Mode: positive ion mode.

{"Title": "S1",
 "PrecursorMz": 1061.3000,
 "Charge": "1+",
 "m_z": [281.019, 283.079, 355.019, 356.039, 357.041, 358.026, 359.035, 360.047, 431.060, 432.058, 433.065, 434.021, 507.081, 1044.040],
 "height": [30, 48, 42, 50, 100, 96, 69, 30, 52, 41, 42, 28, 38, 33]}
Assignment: Likely siloxane background ion. This scan alone may not settle the call. RT = 25.1 min

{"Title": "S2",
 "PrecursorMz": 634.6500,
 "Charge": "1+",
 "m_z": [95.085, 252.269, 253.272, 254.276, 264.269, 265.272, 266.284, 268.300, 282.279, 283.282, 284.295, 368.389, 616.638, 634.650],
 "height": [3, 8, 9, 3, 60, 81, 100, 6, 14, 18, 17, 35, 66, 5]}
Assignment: Ion formula probably C42H84NO2+. RT = 25.2 min.
Candidates for C42H83NO2 [M+H]+, with the chance of each: N-[(E,2S,3R)-3-hydroxyoctadec-4-en-2-yl]tetracosanamide, CCCCCCCCCCCCCC=CC(O)C(C)NC(=O)CCCCCCCCCCCCCCCCCCCCCCC: 12% | CCCCCCCCCCCCCC=CC(O)CCNC(=O)CCCCCCCCCCCCCCCCCCCCCCC (in silico): 5% | CCCCCCCCCCCCCC=CCC(CO)NC(=O)CCCCCCCCCCCCCCCCCCCCCCC (in silico): 3% | something else: 80%
Peak assignments: 252.269 C17H34N+ | 264.269 C18H34N+ | 266.284 C18H36N+ | 268.300 C18H38N+ | 282.279 C18H36NO+ | 284.295 C18H38NO+ | 368.389 C24H50NO+ | 616.638 C42H82NO+ (loss of H2O) | 634.650 precursor

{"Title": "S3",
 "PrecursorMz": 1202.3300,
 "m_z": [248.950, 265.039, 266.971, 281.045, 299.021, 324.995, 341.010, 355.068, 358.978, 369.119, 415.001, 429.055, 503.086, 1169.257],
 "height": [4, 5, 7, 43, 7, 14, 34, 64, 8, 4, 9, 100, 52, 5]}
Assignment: Likely siloxane background ion. This scan alone may not settle the call. RT = 25.8 min

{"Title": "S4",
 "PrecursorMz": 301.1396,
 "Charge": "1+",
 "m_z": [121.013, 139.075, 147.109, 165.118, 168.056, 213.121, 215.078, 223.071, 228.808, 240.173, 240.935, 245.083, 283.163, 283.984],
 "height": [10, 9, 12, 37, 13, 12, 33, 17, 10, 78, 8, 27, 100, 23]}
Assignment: The ion is C16H22NaO4+. Another ion of the same compound would help confirm this. RT = 25.7 min

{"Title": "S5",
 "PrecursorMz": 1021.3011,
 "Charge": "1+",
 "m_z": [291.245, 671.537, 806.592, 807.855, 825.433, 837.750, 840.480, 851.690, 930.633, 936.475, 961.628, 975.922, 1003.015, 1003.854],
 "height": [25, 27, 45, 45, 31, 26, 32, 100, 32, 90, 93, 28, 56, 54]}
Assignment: Ion formula probably C47H54N2NaO22+. Another ion of the same compound would help confirm this. RT = 24.5 min

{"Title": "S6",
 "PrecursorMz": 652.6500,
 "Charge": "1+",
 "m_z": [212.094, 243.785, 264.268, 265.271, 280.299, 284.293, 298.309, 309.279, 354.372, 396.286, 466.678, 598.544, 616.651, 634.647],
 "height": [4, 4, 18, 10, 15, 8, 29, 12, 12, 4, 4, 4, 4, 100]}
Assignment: Ion formula probably C42H84NO3+. What was isolated is the M+2 isotope of that ion. RT = 25.3 min

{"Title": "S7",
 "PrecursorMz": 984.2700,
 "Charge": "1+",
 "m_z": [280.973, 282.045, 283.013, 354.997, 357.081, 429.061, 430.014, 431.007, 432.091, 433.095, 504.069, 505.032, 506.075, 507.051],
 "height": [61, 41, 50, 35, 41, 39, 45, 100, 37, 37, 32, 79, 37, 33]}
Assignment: Likely siloxane background ion. This scan alone may not settle the call. RT = 24.5 min

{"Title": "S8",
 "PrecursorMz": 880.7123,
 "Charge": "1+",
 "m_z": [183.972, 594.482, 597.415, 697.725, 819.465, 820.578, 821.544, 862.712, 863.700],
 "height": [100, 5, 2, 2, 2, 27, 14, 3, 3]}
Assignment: Ion formula probably C52H99NO7P+. This scan alone may not settle the call. Some main peaks are unassigned, so the spectrum may be mixed. RT = 24.8 min

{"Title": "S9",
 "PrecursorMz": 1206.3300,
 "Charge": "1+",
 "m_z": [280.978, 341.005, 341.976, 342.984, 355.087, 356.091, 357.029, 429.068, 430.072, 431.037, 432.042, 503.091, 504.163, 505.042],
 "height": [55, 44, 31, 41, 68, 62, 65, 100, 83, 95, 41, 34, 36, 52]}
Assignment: Likely siloxane background ion. This scan alone may not settle the call. RT = 25.8 min

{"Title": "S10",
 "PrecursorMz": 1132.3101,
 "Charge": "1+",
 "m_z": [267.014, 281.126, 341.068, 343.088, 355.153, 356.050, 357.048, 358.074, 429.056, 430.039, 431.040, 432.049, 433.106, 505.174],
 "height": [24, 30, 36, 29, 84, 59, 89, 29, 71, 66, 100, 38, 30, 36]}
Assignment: Likely siloxane background ion. This scan alone may not settle the call. RT = 25.4 min

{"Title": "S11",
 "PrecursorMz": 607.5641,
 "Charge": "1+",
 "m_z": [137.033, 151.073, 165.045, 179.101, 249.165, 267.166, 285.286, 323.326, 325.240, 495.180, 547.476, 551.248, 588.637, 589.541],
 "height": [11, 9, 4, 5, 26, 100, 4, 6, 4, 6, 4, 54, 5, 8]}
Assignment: Ion formula probably C39H75O4+. This scan alone may not settle the call. RT = 25.0 min

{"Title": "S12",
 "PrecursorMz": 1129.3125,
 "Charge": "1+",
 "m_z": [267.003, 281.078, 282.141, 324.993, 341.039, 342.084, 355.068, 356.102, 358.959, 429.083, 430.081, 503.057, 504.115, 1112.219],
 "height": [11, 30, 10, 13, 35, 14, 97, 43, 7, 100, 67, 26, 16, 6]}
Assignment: Likely siloxane background ion. This scan alone may not settle the call. RT = 25.4 min

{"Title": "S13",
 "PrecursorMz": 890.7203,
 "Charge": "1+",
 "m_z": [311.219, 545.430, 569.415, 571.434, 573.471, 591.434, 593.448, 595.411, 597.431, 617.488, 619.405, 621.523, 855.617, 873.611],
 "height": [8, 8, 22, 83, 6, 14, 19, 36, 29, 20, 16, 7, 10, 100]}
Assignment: Ion formula probably C57H96NO6+. RT = 25.7 min

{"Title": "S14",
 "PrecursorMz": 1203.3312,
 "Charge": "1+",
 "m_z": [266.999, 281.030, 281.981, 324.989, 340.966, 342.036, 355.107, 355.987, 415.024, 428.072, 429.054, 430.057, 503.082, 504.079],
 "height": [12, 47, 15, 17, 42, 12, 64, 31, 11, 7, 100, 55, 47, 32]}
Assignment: Likely siloxane background ion. This scan alone may not settle the call. RT = 25.7 min

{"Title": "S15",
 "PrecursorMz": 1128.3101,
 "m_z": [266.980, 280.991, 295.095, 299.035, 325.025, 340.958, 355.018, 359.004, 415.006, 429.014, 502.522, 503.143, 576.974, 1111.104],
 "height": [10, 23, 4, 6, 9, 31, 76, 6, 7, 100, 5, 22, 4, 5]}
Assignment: Likely siloxane background ion. This scan alone may not settle the call. RT = 25.5 min

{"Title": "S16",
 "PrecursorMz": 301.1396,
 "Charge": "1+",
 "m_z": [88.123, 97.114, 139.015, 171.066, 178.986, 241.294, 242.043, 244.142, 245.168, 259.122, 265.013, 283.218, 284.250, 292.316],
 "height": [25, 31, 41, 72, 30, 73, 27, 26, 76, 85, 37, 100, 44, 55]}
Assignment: Ion formula probably C16H22NaO4+. This scan alone may not settle the call. RT = 24.6 min

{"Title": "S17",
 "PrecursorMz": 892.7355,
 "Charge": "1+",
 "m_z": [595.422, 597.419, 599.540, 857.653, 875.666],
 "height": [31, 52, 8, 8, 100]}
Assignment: The ion is C57H98NO6+. This scan alone may not settle the call. Some main peaks are unassigned, so the spectrum may be mixed. RT = 25.9 min

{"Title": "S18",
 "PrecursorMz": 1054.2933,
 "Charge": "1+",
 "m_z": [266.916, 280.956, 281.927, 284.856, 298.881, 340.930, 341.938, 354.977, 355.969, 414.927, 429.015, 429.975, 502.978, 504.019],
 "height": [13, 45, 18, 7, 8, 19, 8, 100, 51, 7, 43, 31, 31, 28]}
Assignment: Likely siloxane background ion. This scan alone may not settle the call. RT = 25.0 min

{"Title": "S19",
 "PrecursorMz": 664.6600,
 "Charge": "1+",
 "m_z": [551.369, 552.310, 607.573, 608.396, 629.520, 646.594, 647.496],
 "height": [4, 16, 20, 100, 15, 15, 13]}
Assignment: The ion is C43H86NO3+. This scan alone may not settle the call. Some main peaks are unassigned, so the spectrum may be mixed. RT = 25.7 min

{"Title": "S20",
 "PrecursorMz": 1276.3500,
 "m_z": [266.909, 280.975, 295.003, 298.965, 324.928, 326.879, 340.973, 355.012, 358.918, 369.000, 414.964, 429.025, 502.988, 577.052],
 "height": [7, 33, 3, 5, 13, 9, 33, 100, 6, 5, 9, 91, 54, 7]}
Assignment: Likely siloxane background ion. This scan alone may not settle the call. RT = 26.0 min

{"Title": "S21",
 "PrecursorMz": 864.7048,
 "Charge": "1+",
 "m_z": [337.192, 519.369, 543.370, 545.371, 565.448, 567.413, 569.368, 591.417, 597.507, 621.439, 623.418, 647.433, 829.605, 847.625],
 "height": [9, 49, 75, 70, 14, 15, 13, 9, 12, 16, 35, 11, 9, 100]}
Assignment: Ion formula probably C55H94NO6+. RT = 25.7 min

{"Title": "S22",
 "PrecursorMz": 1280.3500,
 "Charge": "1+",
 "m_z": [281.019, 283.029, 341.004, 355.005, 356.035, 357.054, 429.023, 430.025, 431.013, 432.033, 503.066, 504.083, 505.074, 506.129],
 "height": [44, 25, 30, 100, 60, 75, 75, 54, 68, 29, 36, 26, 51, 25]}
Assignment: Likely siloxane background ion. This scan alone may not settle the call. RT = 26.0 min

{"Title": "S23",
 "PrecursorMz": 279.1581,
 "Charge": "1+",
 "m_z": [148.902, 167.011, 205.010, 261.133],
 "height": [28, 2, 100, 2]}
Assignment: Ion formula probably C16H23O4+. Some main peaks are unassigned, so the spectrum may be mixed. RT = 24.8 min

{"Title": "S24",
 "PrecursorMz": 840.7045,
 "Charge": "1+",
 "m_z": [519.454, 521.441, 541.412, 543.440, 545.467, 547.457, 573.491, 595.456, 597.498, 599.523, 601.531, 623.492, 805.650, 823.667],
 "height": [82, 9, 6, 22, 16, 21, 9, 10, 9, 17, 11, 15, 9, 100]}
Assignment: Ion formula probably C53H94NO6+. Class: Glycerolipids. RT = 25.9 min.
Peak assignments: 519.454 C37H59O+ | 543.440 C35H59O4+ | 547.457 C34H61NO4+• | 599.523 C36H71O6+ | 623.492 C40H65NO4+•

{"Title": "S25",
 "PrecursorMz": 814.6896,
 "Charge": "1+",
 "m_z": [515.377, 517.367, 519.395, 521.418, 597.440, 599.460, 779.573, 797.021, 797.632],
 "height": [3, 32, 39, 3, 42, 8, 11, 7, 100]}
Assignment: The ion is C51H92NO6+. This scan alone may not settle the call. Some main peaks are unassigned, so the spectrum may be mixed. RT = 25.6 min

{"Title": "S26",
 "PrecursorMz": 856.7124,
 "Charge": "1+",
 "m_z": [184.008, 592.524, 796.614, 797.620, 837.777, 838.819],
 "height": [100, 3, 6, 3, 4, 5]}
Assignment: Ion formula probably C50H99NO7P+. This scan alone may not settle the call. RT = 24.7 min

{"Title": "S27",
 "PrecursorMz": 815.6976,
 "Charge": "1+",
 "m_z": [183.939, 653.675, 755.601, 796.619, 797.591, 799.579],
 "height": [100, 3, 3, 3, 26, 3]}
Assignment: Ion formula probably C47H96N2O6P+. This scan alone may not settle the call. Some main peaks are unassigned, so the spectrum may be mixed. RT = 24.6 min

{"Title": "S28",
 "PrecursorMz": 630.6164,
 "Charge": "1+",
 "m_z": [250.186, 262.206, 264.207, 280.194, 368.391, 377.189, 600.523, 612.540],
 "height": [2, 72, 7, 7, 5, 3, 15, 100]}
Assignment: The ion is C42H80NO2+. This scan alone may not settle the call. Some main peaks are unassigned, so the spectrum may be mixed. RT = 24.7 min

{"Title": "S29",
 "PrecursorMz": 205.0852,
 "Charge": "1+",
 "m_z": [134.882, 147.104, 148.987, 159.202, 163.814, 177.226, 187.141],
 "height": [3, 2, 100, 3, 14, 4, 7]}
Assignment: Ion formula probably C12H13O3+. This scan alone may not settle the call. Some main peaks are unassigned, so the spectrum may be mixed. RT = 25.1 min

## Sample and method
Sample origin: Homo sapiens
Mass spectrometer: LTQ Velos ETD
Study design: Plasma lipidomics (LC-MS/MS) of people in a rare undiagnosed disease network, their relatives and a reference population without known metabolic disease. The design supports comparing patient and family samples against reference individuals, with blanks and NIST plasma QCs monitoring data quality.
Material: blood plasma
Method: LC-MS/MS lipidomics positive mode
Clinical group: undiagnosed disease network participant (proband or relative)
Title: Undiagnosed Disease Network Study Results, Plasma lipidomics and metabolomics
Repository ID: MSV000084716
